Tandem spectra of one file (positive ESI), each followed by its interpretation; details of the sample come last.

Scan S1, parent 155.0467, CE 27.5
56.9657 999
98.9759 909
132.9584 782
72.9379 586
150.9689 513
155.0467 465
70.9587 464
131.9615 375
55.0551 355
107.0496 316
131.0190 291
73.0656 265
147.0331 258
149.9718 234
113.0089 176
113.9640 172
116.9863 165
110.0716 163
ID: Small ions: 107.0496 C7H7O+.

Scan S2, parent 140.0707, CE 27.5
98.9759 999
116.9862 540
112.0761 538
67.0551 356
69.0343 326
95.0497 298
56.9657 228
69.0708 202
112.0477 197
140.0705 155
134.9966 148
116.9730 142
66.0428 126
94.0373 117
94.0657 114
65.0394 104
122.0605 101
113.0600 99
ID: Composition C7H10NO2+; not identified further. Some main peaks are unassigned, so the spectrum may be mixed.

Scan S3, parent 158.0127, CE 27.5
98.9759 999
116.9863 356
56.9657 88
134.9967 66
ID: Reads as calcium adduct ion (CaC4H8NO3+).

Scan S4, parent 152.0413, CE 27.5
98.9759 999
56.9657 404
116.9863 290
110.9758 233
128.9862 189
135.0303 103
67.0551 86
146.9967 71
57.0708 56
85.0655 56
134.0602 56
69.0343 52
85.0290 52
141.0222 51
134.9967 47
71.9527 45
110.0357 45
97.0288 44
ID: Not annotated.

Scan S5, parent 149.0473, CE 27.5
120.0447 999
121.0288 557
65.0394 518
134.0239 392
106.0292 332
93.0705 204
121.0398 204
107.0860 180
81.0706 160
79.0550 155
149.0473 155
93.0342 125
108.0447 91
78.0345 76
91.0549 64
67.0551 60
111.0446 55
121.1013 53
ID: Small ions: 111.0446 C6H7O2+, 108.0447 C6H6NO+, 93.0342 C6H5O+, 91.0549 C7H7+, 79.0550 C6H7+, 78.0345 C5H4N+.

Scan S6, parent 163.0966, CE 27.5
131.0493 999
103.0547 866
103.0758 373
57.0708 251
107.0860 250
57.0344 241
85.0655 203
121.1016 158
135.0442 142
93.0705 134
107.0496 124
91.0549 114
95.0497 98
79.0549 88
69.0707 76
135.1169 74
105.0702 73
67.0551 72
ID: Ion C7H15O4+, likely [M+H]+ of C7H14O4; structure open.

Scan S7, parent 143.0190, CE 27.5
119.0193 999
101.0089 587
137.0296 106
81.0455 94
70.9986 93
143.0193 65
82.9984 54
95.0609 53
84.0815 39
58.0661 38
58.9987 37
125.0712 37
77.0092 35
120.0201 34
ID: Losses from the precursor: C2H2O to 101.0089.

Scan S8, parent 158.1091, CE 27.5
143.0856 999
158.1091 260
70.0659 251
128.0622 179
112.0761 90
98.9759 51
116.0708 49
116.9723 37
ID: Small ions: 143.0856 C11H11+.

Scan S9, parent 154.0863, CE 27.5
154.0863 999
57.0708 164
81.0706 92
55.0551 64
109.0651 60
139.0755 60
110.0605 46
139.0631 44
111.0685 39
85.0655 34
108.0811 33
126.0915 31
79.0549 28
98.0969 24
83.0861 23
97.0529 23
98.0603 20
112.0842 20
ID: Ion C8H12NO2+, likely [M+H]+ of C8H11NO2; structure open.
Annotated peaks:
55.0551 C4H7+ (loss of C4H5NO2)
57.0708 C4H9+ (loss of C4H3NO2)
79.0549 C6H7+ (loss of C2H5NO2)
81.0706 C6H9+ (loss of C2H3NO2)
83.0861 C6H11+ (loss of C2HNO2)
85.0655 C5H9O+ (loss of C3H3NO)
98.0603 C5H8NO+ (loss of C3H4O)
98.0969 C6H12N+ (loss of C2O2)
108.0811 C7H10N+ (loss of CH2O2)
109.0651 C7H9O+ (loss of CH3NO)
110.0605 C6H8NO+ (loss of C2H4O)
126.0915 C7H12NO+ (loss of CO)
139.0631 C7H9NO2+•
154.0863 C8H12NO2+ (precursor)

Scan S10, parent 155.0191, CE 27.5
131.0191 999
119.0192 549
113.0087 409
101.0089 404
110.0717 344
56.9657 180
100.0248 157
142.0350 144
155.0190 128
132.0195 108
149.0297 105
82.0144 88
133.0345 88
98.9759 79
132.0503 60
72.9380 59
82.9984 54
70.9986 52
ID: Reads as magnesium adduct ion (MgC5H7O4+).

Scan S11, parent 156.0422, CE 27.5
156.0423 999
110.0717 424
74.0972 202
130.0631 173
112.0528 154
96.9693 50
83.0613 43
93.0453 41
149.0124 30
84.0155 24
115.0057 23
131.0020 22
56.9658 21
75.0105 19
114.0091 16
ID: Losses from the precursor: CO2 to 112.0528, C3H9N to 96.9693. Small ions: 93.0453 C5H5N2+.

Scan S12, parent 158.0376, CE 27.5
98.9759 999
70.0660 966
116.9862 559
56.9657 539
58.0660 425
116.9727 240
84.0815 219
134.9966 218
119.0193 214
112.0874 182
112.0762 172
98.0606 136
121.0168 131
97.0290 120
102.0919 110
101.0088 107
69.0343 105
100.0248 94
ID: Small ions: 98.0606 C5H8NO+.

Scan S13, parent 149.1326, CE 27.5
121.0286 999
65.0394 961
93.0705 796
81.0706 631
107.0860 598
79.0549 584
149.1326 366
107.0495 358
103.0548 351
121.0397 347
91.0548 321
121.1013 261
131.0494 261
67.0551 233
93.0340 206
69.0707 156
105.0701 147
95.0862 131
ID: Composition C11H17+; not identified further.
Annotated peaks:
65.0394 C5H5+ (loss of C6H12)
67.0551 C5H7+ (loss of C6H10)
69.0707 C5H9+ (loss of C6H8)
79.0549 C6H7+ (loss of C5H10)
81.0706 C6H9+ (loss of C5H8)
91.0548 C7H7+ (loss of C4H10)
93.0705 C7H9+ (loss of C4H8)
95.0862 C7H11+ (loss of C4H6)
105.0701 C8H9+ (loss of C3H8)
107.0860 C8H11+ (loss of C3H6)
121.1013 C9H13+ (loss of C2H4)
149.1326 C11H17+ (precursor)

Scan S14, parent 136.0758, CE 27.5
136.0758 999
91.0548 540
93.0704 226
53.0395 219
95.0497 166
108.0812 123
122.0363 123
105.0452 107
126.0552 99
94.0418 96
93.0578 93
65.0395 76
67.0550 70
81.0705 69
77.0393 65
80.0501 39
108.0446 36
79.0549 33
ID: Tentative composition C8H10NO+. The call may need more than this one scan.
Annotated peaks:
53.0395 C4H5+ (loss of C4H5NO)
65.0395 C5H5+ (loss of C3H5NO)
67.0550 C5H7+ (loss of C3H3NO)
77.0393 C6H5+ (loss of C2H5NO)
79.0549 C6H7+ (loss of C2H3NO)
80.0501 C5H6N+ (loss of C3H4O)
81.0705 C6H9+ (loss of C2HNO)
91.0548 C7H7+ (loss of CH3NO)
93.0704 C7H9+ (loss of HNCO)
94.0418 C6H6O+•
95.0497 C6H7O+ (loss of C2H3N)
108.0446 C6H6NO+ (loss of C2H4)
108.0812 C7H10N+ (loss of CO)
136.0758 C8H10NO+ (precursor)

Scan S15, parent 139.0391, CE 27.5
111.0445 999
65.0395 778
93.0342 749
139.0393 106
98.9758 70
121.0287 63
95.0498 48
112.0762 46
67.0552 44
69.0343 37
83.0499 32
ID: Tentatively 3,4-Dihydroxybenzaldehyde, O=Cc1ccc(O)c(O)c1 (C7H6O3, [M+H]+).
Possible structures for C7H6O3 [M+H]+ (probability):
3,4-Dihydroxybenzaldehyde, O=Cc1ccc(O)c(O)c1, p=59%
2,3-Dihydroxybenzaldehyde, O=Cc1cccc(O)c1O, p=6%
2,5-Dihydroxybenzaldehyde, O=Cc1cc(O)ccc1O, p=4%
something else, p=31%
Annotated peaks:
65.0395 C5H5+ (loss of C2H2O3)
67.0552 C5H7+ (loss of C2O3)
93.0342 C6H5O+ (loss of CH2O2)
95.0498 C6H7O+ (loss of CO2)
111.0445 C6H7O2+ (loss of CO)
121.0287 C7H5O2+ (loss of H2O)
139.0393 C7H7O3+ (precursor)

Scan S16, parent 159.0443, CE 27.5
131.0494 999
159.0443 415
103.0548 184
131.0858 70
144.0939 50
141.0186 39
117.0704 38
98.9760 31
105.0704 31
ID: Tentative composition C10H7O2+. The call may need more than this one scan.
Possible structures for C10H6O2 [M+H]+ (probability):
1,4-Naphthoquinone, O=C1C=CC(=O)c2ccccc21, p=25%
1,2-Naphthoquinone, O=C1C=Cc2ccccc2C1=O, p=15%
something else, p=60%
Annotated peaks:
103.0548 C8H7+ (loss of C2O2)
131.0494 C9H7O+ (loss of CO)
159.0443 C10H7O2+ (precursor)

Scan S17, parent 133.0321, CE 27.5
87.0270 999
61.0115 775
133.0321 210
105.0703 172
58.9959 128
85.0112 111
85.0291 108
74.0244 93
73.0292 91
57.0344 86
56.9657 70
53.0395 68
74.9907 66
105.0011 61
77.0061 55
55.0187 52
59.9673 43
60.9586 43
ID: Ion C5H9O2S+, likely [M+H]+ of C5H8O2S; structure open.
Possible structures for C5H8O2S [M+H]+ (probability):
3-methylsulfanyloxolan-2-one, CSC1CCOC1=O, p=42%
something else, p=58%
Annotated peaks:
53.0395 C4H5+ (loss of CH4O2S)
55.0187 C3H3O+ (loss of C2H6OS)
57.0344 C3H5O+ (loss of C2H4OS)
58.9959 C2H3S+ (loss of C3H6O2)
61.0115 C2H5S+ (loss of C3H4O2)
73.0292 C3H5O2+ (loss of C2H4S)
74.9907 C2H3OS+ (loss of C3H6O)
77.0061 C2H5OS+ (loss of C3H4O)
85.0112 C4H5S+ (loss of CH4O2)
85.0291 C4H5O2+ (loss of CH4S)
87.0270 C4H7S+ (loss of CH2O2)
105.0011 C3H5O2S+ (loss of C2H4)
133.0321 C5H9O2S+ (precursor)

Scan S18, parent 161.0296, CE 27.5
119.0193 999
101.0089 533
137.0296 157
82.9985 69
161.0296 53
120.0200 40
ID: Reads as magnesium adduct ion (MgC4H9O5+).

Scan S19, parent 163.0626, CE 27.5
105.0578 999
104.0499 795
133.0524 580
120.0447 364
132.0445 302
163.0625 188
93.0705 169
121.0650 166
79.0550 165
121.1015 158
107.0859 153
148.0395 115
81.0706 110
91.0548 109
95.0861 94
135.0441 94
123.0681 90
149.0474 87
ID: Losses from the precursor: CH2O to 133.0524. Small ions: 148.0395 C8H6NO2+, 132.0445 C8H6NO+, 121.0650 C8H9O+, 104.0499 C7H6N+, 93.0705 C7H9+, 91.0548 C7H7+, 81.0706 C6H9+.

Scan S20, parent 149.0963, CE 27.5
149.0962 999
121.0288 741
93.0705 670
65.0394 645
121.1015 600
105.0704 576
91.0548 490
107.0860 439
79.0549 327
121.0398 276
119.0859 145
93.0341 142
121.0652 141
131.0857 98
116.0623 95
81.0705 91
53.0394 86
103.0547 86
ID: Composition C10H13O+; not identified further.
Possible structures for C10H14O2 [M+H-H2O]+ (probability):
Perillic acid, C=C(C)C1CC=C(C(=O)O)CC1, p=46%
something else, p=54%
Annotated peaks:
53.0394 C4H5+ (loss of C6H8O)
65.0394 C5H5+ (loss of C5H8O)
79.0549 C6H7+ (loss of C4H6O)
81.0705 C6H9+ (loss of C4H4O)
91.0548 C7H7+ (loss of C3H6O)
93.0341 C6H5O+ (loss of C4H8)
93.0705 C7H9+ (loss of C3H4O)
103.0547 C8H7+ (loss of C2H6O)
105.0704 C8H9+ (loss of C2H4O)
107.0860 C8H11+ (loss of C2H2O)
116.0623 C9H8+•
119.0859 C9H11+ (loss of CH2O)
121.0652 C8H9O+ (loss of C2H4)
121.1015 C9H13+ (loss of CO)
131.0857 C10H11+ (loss of H2O)
149.0962 C10H13O+ (precursor)

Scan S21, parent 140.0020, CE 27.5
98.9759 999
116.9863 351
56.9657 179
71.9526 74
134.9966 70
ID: Likely inorganic or metal-containing ion.

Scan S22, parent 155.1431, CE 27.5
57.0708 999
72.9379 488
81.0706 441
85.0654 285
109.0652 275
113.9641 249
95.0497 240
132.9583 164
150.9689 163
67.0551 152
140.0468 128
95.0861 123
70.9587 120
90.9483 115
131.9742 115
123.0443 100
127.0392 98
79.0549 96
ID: Ion C10H19O+, likely [M+H]+ of C10H18O; structure open.

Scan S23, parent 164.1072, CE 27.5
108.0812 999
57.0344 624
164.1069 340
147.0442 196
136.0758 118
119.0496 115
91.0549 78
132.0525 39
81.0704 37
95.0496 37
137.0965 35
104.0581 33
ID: Ion C10H14NO+, likely [M+H]+ of C10H13NO; structure open.
Possible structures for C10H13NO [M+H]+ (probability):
5-propionyl-2,3-dihydro-1H-pyrrolizine, CCC(=O)c1ccc2n1CCC2, p=39%
something else, p=61%
Annotated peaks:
57.0344 C3H5O+
91.0549 C7H7+ (loss of C3H7NO)
108.0812 C7H10N+ (loss of C3H4O)
119.0496 C8H7O+ (loss of C2H7N)
136.0758 C8H10NO+ (loss of C2H4)
164.1069 C10H14NO+ (precursor)

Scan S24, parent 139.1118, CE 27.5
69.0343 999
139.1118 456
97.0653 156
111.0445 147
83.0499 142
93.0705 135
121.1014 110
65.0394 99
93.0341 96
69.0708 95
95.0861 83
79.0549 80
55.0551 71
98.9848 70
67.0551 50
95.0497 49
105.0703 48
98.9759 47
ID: Tentatively Isophorone, CC1=CC(=O)CC(C)(C)C1 (C9H14O, [M+H]+). Class: Organooxygen compounds.
Possible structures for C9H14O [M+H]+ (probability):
Isophorone, CC1=CC(=O)CC(C)(C)C1, p=62%
4-ethyl-3,4-dimethylcyclopent-2-en-1-one, CCC1(C)CC(=O)C=C1C, p=8%
2-ethylidene-4,4-dimethylcyclopentan-1-one, CC=C1CC(C)(C)CC1=O, p=5%
5-ethyl-3-methylcyclohex-2-en-1-one, CCC1CC(=O)C=C(C)C1, p=4%
3,6-dimethylcyclohept-2-en-1-one, CC1=CC(=O)CC(C)CC1, p=4%
something else, p=17%
Annotated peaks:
55.0551 C4H7+ (loss of C5H8O)
65.0394 C5H5+ (loss of C4H10O)
67.0551 C5H7+ (loss of C4H8O)
69.0343 C4H5O+ (loss of C5H10)
69.0708 C5H9+ (loss of C4H6O)
79.0549 C6H7+ (loss of C3H8O)
83.0499 C5H7O+ (loss of C4H8)
93.0705 C7H9+ (loss of C2H6O)
95.0497 C6H7O+ (loss of C3H8)
95.0861 C7H11+ (loss of C2H4O)
97.0653 C6H9O+ (loss of C3H6)
105.0703 C8H9+ (loss of CH6O)
121.1014 C9H13+ (loss of H2O)
139.1118 C9H15O+ (precursor)

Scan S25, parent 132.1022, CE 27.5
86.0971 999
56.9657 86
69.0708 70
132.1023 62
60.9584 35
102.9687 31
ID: Ion C6H14NO2+, likely [M+H]+ of C6H13NO2; structure open. Class: Carboxylic acids and derivatives.
Possible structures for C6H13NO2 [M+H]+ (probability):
Leucine, CC(C)CC(N)C(=O)O, p=13%
Norleucine, CCCCC(N)C(=O)O, p=4%
something else, p=83%
Annotated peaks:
69.0708 C5H9+ (loss of CH5NO2)
86.0971 C5H12N+ (loss of CH2O2)
132.1023 C6H14NO2+ (precursor)

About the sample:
Study organism: Bletilla striata
Mass spectrometer: Q Exactive
Study: Reference metabolome of Bletilla striata, several tissues, redundant spectra removed
